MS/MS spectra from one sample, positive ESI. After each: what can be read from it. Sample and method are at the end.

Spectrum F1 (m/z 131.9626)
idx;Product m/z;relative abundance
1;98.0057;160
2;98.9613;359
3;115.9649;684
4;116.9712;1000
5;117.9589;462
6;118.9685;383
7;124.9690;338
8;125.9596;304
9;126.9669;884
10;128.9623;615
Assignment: Reads as inorganic or metal-containing ion. Eluted at 856 s.

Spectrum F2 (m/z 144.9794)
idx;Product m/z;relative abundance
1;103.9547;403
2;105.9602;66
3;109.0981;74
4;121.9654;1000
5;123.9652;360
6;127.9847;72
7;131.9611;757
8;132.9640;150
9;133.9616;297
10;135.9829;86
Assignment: Reads as inorganic or metal-containing ion. Eluted at 863 s.

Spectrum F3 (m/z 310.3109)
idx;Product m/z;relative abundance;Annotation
1;95.0828;165;
2;97.0627;155;
3;102.0906;223;C5H12NO+
4;121.0979;160;
5;123.1161;155;C9H15+
6;161.0958;147;
7;184.0018;145;
8;228.2296;731;C14H30NO+ loss of C6H10
9;270.2789;1000;C17H36NO+ loss of C3H4
10;293.1966;129;
Assignment: Ion formula probably C20H40NO+. Eluted at 855 s.

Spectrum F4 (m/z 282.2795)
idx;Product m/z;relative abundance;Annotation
1;95.0857;1000;C7H11+
2;97.0657;360;C6H9O+
3;97.1012;748;C7H13+
4;100.0756;472;C5H10NO+
5;102.0918;251;C5H12NO+
6;107.0862;356;C8H11+
7;109.1017;413;C8H13+
8;111.0814;297;C7H11O+
9;114.0907;303;C6H12NO+
10;121.1015;451;C9H13+
Assignment: The ion is C18H36NO+. Eluted at 869 s.

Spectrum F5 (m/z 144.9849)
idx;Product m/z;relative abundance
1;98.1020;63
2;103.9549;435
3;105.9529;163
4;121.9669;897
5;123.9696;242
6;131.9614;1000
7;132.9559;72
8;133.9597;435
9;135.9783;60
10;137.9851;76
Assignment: Reads as inorganic or metal-containing ion. Eluted at 848 s.

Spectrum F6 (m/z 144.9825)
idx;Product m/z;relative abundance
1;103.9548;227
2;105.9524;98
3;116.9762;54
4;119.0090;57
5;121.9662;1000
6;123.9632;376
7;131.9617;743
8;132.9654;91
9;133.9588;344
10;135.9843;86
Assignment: Reads as inorganic or metal-containing ion. A better scan would help confirm this. Eluted at 864 s.

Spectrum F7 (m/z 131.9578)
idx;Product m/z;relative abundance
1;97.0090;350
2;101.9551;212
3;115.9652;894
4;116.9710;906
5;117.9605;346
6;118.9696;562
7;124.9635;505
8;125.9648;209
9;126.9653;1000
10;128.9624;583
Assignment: Reads as inorganic or metal-containing ion. Eluted at 852 s.

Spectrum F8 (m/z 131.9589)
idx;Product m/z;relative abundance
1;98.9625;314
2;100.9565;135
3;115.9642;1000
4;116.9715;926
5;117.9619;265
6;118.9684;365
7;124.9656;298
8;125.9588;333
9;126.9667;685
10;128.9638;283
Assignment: Reads as inorganic or metal-containing ion. Eluted at 855 s.

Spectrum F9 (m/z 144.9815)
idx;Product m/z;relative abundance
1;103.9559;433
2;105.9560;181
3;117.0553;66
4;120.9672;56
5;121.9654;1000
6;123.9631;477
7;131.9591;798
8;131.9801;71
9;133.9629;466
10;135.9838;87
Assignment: Reads as inorganic or metal-containing ion. Eluted at 863 s.

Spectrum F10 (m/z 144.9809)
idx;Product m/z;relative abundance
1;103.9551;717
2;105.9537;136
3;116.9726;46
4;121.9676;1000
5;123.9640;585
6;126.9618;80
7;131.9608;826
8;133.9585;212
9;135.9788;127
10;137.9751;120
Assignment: Reads as inorganic or metal-containing ion. Eluted at 865 s.

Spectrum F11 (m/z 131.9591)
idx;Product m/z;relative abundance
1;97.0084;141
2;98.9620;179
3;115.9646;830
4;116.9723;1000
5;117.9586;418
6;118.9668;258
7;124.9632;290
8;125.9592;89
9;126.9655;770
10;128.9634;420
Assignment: Reads as inorganic or metal-containing ion. Eluted at 848 s.

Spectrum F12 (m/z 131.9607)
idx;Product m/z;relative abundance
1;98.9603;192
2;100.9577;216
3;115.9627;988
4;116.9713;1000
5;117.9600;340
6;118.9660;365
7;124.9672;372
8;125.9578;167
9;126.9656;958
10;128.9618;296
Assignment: Reads as inorganic or metal-containing ion. Eluted at 853 s.

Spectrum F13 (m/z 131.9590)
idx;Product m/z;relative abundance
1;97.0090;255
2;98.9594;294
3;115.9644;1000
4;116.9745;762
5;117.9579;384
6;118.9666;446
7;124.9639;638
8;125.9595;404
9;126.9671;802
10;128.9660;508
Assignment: Reads as inorganic or metal-containing ion. Eluted at 849 s.

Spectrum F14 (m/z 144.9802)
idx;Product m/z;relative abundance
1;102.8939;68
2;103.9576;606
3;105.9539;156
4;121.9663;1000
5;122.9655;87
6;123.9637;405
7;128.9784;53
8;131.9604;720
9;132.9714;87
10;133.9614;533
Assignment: Reads as inorganic or metal-containing ion. Eluted at 854 s.

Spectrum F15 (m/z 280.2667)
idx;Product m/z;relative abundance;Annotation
1;95.0854;1000;C7H11+
2;97.0654;575;C6H9O+
3;97.1017;974;C7H13+
4;100.0763;468;C5H10NO+
5;107.0863;522;C8H11+
6;109.1023;450;C8H13+
7;111.0818;268;C7H11O+
8;111.1160;256;C8H15+
9;114.0915;253;C6H12NO+
10;121.1011;428;C9H13+
Assignment: Ion formula probably C18H34NO+. Eluted at 857 s.

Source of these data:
Organism or sample type: Penicillium solitum
Acquired on: compact
Preparation in this study: Cultures grown on Cheese Curd Agar, extracted with acetonitrile, analysed by LC-MS/MS on a Bruker compact instrument.
Study design: Wild type and laeA regulator mutant Penicillium solitum were grown on cheese curd agar and extracted with acetonitrile. The design compares the secondary metabolite profiles of the mutant with wild type, with an uninoculated agar control.
Method: LC-MS/MS, Bruker compact
Medium: Cheese Curd Agar
Genotype: wild type
Extract: acetonitrile
Study: 20200304 WT laeA P.solitum extracts
Accession: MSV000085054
